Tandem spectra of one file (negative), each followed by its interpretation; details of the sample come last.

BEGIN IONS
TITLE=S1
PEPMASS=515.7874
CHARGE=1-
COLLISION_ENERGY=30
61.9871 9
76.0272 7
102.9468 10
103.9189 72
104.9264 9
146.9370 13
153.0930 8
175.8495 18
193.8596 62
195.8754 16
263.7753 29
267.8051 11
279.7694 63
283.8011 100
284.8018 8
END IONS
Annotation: Reads as inorganic or metal-containing ion. Estimated probability 0.80. RT = 928 s

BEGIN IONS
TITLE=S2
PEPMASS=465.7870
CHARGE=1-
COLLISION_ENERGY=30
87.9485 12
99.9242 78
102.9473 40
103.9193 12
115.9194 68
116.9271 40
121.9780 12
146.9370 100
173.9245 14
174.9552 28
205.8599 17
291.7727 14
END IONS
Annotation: Reads as inorganic or metal-containing ion. Estimated probability 0.80. RT = 925 s

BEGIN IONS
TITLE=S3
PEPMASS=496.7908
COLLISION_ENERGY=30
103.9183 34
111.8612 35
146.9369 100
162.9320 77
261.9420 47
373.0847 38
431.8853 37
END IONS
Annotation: Reads as inorganic or metal-containing ion. Estimated probability 0.65. RT = 928 s

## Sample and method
Species named by the depositors: Reticulitermes speratus
Mass spectrometer: Q Exactive
Run details: isolate: QF_MT552; organism: Reticulitermes speratus; tissue: Queen food
Repository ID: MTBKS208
